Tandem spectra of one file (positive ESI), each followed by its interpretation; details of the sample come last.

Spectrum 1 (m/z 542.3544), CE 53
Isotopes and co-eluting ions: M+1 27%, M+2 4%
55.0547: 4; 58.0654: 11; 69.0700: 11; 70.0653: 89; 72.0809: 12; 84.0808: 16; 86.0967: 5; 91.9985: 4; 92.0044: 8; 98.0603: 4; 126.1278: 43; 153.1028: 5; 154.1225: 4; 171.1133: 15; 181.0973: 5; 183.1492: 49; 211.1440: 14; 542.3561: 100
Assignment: Best ion formula, uncertain: C26H48N5O7+. Confidence 0.75. RT 1.1 min.
Assigned peaks: 55.0547: C4H7+; 58.0654: C3H8N+; 69.0700: C5H9+; 70.0653: C4H8N+; 72.0809: C4H10N+; 84.0808: C5H10N+; 86.0967: C5H12N+; 91.9985: CH2NO4+; 98.0603: C5H8NO+; 126.1278: C8H16N+; 153.1028: C8H13N2O+; 154.1225: C9H16NO+; 171.1133: C8H15N2O2+; 181.0973: C9H13N2O2+; 183.1492: C10H19N2O+; 211.1440: C11H19N2O2+; 542.3561: precursor

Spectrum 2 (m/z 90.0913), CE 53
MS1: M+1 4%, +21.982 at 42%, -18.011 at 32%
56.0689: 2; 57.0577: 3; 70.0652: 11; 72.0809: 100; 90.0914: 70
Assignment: Likely Dimethylethanolamine, CN(C)CCO (C4H11NO, [M+H]+). Class: Organonitrogen compounds. Confidence 0.77. RT 1.2 min.
Assigned peaks: 72.0809: C4H10N+ loss of H2O; 90.0914: precursor
Possible structures for C4H11NO [M+H]+ (probability): Dimethylethanolamine, CN(C)CCO: 0.77; other: 0.23

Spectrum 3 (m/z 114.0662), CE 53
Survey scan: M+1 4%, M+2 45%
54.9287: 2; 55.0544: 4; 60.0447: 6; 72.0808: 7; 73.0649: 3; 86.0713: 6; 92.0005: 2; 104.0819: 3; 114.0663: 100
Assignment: The ion is C4H8N3O+. RT 1.2 min.

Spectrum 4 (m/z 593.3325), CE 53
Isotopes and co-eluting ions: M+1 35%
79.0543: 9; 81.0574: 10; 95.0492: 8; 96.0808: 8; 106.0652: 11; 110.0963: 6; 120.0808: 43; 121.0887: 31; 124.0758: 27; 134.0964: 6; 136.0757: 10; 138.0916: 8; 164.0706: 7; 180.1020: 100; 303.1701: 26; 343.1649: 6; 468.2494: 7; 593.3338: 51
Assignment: Tentatively Urobilinogen, CCC1=C(C)C(Cc2[nH]c(Cc3[nH]c(CC4NC(=O)C(C)=C4CC)c(C)c3CCC(=O)O)c(CCC(=O)O)c2C)NC1=O (C33H44N4O6, [M+H]+). Class: Tetrapyrroles and derivatives. Confidence 0.67. RT 1.0 min.
Assigned peaks: 79.0543: C6H7+; 95.0492: C6H7O+; 96.0808: C6H10N+; 106.0652: C7H8N+; 110.0963: C7H12N+; 120.0808: C8H10N+; 121.0887: C8H11N+•; 124.0758: C7H10NO+; 134.0964: C9H12N+; 136.0757: C8H10NO+; 138.0916: C8H12NO+; 164.0706: C9H10NO2+; 180.1020: C10H14NO2+; 303.1701: C17H23N2O3+; 343.1649: C19H23N2O4+; 468.2494: C26H34N3O5+; 593.3338: precursor
Possible structures for C33H44N4O6 [M+H]+ (probability): Urobilinogen, CCC1=C(C)C(Cc2[nH]c(Cc3[nH]c(CC4NC(=O)C(C)=C4CC)c(C)c3CCC(=O)O)c(CCC(=O)O)c2C)NC1=O: 0.67; CCC1=C(C)C(Cc2[nH]c(Cc3[nH]c(CC4NC(=O)C(CC)=C4C)c(C)c3CCC(=O)O)c(CCC(=O)O)c2C)NC1=O: 0.06; other: 0.27

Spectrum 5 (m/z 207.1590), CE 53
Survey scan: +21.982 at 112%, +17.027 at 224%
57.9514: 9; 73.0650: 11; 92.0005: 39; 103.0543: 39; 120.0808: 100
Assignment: Small ions: 120.0808 C8H10N+, 73.0650 C4H9O+. Possible markers: 120.0808 (phenylalanine immonium). Formula: undetermined. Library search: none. RT 1.0 min.

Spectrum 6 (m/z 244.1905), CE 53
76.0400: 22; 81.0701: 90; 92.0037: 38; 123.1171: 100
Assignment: The ion is C13H26NO3+. A better scan would help confirm this. Confidence 0.96. The spectrum may be mixed. RT 1.3 min.
Assigned peaks: 76.0400: C2H6NO2+; 81.0701: C6H9+; 123.1171: C9H15+

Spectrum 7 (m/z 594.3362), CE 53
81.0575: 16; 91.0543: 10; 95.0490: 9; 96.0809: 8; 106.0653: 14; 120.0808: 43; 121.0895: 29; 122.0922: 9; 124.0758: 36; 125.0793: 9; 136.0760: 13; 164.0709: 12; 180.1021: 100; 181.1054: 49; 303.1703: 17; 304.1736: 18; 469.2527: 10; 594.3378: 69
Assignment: C33H45N4O6+; most likely C33H44N4O6 as [M+H]+. No structure assigned. The selected precursor is its M+1 isotope peak. Confidence 0.83. RT 1.3 min.

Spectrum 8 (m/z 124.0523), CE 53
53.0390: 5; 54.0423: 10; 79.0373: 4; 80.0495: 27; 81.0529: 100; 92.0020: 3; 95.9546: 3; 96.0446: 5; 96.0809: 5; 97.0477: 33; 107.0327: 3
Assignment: Small ions: 96.0446 C5H6NO+, 80.0495 C5H6N+. Formula: undetermined. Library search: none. The spectrum may be mixed. RT 1.3 min.

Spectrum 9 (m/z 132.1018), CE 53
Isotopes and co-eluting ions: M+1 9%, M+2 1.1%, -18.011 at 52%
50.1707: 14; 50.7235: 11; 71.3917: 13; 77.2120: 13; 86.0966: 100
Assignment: [M+H]+ of C6H13NO2; a weak lead is Leucine, CC(C)CC(N)C(=O)O or something close to it. Class: Carboxylic acids and derivatives. A better scan would help confirm this. Confidence 0.51. RT 1.2 min.
Assigned peaks: 86.0966: C5H12N+ loss of CH2O2
Possible structures for C6H13NO2 [M+H]+ (probability): Leucine, CC(C)CC(N)C(=O)O: 0.51; Isoleucine, CCC(C)C(N)C(=O)O: 0.08; other: 0.41

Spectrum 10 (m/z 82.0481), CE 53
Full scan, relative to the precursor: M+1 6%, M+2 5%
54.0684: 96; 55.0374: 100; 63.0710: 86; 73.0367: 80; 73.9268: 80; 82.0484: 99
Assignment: The ion is C4H5N2+. The selected precursor is its M+1 isotope peak. RT 1.3 min.

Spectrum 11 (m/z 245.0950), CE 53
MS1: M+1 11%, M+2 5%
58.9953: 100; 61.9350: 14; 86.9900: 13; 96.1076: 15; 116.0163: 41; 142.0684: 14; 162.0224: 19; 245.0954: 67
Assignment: Best ion formula, uncertain: C10H17N2O3S+. Confidence 0.59. RT 1.4 min.
Assigned peaks: 58.9953: C2H3S+; 86.9900: C3H3OS+; 116.0163: C4H6NOS+; 142.0684: C7H12NS+; 162.0224: C5H8NO3S+ loss of C5H9N; 245.0954: precursor
Possible structures for C10H16N2O3S [M+H]+ (probability): CCC(C)C1=NC(C(=O)NCC(=O)O)CS1 (in silico): 0.11; other: 0.89

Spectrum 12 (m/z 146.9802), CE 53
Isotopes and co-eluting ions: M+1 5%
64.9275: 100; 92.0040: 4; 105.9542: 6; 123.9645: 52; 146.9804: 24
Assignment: Likely inorganic or metal-containing ion. Confidence 0.80. RT 1.3 min.

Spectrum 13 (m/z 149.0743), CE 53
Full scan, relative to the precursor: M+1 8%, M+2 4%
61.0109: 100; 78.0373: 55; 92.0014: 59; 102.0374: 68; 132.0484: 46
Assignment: Likely 3-amino-N-(2-sulfanylethyl)propanamide, NCCC(=O)NCCS (C5H12N2OS, [M+H]+). Confidence 0.72. RT 1.1 min.
Assigned peaks: 61.0109: C2H5S+ loss of C3H8N2O; 78.0373: C2H8NS+ loss of C3H5NO; 102.0374: C4H8NS+ loss of CH5NO; 132.0484: C5H10NOS+ loss of NH3
Possible structures for C5H12N2OS [M+H]+ (probability): 3-amino-N-(2-sulfanylethyl)propanamide, NCCC(=O)NCCS: 0.72; S-(2-aminoethyl) 3-aminopropanethioate, NCCSC(=O)CCN: 0.05; other: 0.23

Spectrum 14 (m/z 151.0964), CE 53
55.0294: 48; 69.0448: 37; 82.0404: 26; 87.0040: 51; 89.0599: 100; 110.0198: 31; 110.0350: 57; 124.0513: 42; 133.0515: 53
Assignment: Likely Triethylene glycol, OCCOCCOCCO (C6H14O4, [M+H]+). The spectrum may be mixed. RT 1.1 min.

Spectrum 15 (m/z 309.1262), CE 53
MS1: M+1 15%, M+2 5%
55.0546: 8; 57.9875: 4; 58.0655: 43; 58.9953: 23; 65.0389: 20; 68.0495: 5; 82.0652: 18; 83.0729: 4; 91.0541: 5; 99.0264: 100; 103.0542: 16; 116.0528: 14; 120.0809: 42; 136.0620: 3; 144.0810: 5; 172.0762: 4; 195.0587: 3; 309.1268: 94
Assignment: C15H21N2O3S+; most likely C15H20N2O3S as [M+H]+. No structure assigned. Confidence 0.84. RT 1.4 min.
Assigned peaks: 55.0546: C4H7+; 58.0655: C3H8N+; 58.9953: C2H3S+; 65.0389: C5H5+; 68.0495: C4H6N+; 82.0652: C5H8N+; 91.0541: C7H7+; 99.0264: C5H7S+; 103.0542: C8H7+; 116.0528: C5H10NS+; 120.0809: C8H10N+; 144.0810: C10H10N+; 309.1268: precursor
Possible structures for C15H20N2O3S [M+H]+ (probability): CC1(C)NC(C(=O)NC(Cc2ccccc2)C(=O)O)CS1 (in silico): 0.20; other: 0.80

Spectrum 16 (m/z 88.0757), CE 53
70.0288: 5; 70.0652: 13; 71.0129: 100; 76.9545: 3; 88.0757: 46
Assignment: Best ion formula, uncertain: C4H10NO+. A better scan would help confirm this. Some main peaks are unassigned, so the spectrum may be mixed. The spectrum may be mixed. RT 1.3 min.

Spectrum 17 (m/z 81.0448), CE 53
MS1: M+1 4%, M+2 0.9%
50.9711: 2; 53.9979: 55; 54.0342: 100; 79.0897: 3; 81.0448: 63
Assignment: C4H5N2+; most likely C4H4N2 as [M+H]+. No structure assigned. Confidence 0.88. RT 1.2 min.
Assigned peaks: 54.0342: C3H4N+ loss of HCN; 81.0448: precursor
Possible structures for C4H4N2 [M+H]+ (probability): Pyrimidine, c1cncnc1: 0.29; Pyridazine, c1ccnnc1: 0.07; Pyrazine, c1cnccn1: 0.07; other: 0.57

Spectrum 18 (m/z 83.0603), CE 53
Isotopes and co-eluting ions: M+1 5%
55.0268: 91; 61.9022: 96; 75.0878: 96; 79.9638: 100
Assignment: C4H7N2+; most likely C4H6N2 as [M+H]+. No structure assigned. Some main peaks are unassigned, so the spectrum may be mixed. RT 1.2 min.

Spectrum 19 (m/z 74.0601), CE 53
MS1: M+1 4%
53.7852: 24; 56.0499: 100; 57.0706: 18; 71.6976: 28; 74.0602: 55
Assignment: Tentatively Aminoacetone, CC(=O)CN (C3H7NO, [M+H]+). Confidence 0.50. RT 1.0 min.
Assigned peaks: 56.0499: C3H6N+ loss of H2O; 74.0602: precursor
Possible structures for C3H7NO [M+H]+ (probability): Aminoacetone, CC(=O)CN: 0.50; other: 0.50

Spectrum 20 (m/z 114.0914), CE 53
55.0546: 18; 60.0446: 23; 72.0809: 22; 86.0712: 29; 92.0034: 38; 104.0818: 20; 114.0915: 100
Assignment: C6H12NO+; most likely C6H11NO as [M+H]+. No structure assigned. The spectrum may be mixed. RT 1.3 min.

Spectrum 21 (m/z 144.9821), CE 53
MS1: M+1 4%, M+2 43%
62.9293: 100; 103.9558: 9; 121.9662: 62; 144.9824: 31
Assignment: Likely inorganic or metal-containing ion. Confidence 0.80. RT 1.2 min.

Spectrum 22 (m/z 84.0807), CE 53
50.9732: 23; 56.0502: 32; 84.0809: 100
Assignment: C5H10N+; most likely C5H9N as [M+H]+. No structure assigned. A better scan would help confirm this. Confidence 0.71. The spectrum may be mixed. RT 1.3 min.
Assigned peaks: 56.0502: C3H6N+ loss of C2H4; 84.0809: precursor
Possible structures for C5H9N [M+H]+ (probability): Pentanenitrile, CCCCC#N: 0.29; 2-Methylbutyronitrile, CCC(C)C#N: 0.03; other: 0.68

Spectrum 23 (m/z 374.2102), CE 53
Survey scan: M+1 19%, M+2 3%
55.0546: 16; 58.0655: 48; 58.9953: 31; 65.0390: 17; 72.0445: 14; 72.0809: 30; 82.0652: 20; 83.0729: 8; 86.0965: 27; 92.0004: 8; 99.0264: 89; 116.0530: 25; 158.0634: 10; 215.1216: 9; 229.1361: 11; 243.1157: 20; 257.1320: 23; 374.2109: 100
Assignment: Formula candidates: C17H32N3O4S+, score 0.52. Top candidate: [M+H]+ of C17H31N3O4S. If C17H32N3O4S+: peaks explained: 257.1320 C12H21N2O2S+, 243.1157 C11H19N2O2S+, 215.1216 C10H19N2OS+, 158.0634 C7H12NOS+, 116.0530 C5H10NS+, 99.0264 C5H7S+, 86.0965 C5H12N+, 82.0652 C5H8N+, 72.0809 C4H10N+, 72.0445 C3H6NO+, 65.0390 C5H5+, 58.9953 C2H3S+, 58.0655 C3H8N+, 55.0546 C4H7+. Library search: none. RT 1.3 min.

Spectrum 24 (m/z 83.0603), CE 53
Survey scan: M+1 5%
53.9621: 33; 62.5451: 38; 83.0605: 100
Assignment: Best ion formula, uncertain: C4H7N2+. A better scan would help confirm this. RT 1.2 min.

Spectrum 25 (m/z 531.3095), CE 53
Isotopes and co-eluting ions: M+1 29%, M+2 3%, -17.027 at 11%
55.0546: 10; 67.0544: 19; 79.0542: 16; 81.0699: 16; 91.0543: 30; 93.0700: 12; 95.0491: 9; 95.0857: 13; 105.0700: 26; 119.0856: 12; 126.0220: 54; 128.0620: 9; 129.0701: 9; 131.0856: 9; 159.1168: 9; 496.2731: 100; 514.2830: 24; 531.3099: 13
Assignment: Best ion formula, uncertain: C26H47N2O7S+. The call may need more than this one scan. Confidence 0.71. RT 1.0 min.
Assigned peaks: 55.0546: C4H7+; 67.0544: C5H7+; 79.0542: C6H7+; 81.0699: C6H9+; 91.0543: C7H7+; 93.0700: C7H9+; 95.0491: C6H7O+; 95.0857: C7H11+; 105.0700: C8H9+; 119.0856: C9H11+; 126.0220: C2H8NO3S+; 129.0701: C10H9+; 131.0856: C10H11+; 159.1168: C12H15+; 496.2731: C26H42NO6S+ loss of H2O + NH3; 514.2830: C26H44NO7S+ loss of NH3; 531.3099: precursor
Possible structures for C26H43NO7S [M+NH4]+ (probability): CC(CCC(=O)NCCS(=O)(=O)O)C1CCC2C3C(=O)C(O)C4CC(O)CCC4(C)C3CCC12C (in silico): 0.09; 7-oxo-taurodeoxycholate, CC(CCC(=O)NCCS(=O)(=O)O)C1CCC2C3C(=O)CC4CC(O)CCC4(C)C3CC(O)C12C: 0.09; other: 0.82

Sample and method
MS platform: Thermo Q Exactive Orbitrap
Preparation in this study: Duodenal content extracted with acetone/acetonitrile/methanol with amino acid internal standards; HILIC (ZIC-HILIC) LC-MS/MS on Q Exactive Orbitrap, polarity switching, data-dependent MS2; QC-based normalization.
This injection: run type: pooled QC; material: Duodenum; treatment group: Quality Control; chromatography: HILIC; Merck SeQuant ZIC-HILIC (150 x 2.1 mm, 5 µm)
Dataset: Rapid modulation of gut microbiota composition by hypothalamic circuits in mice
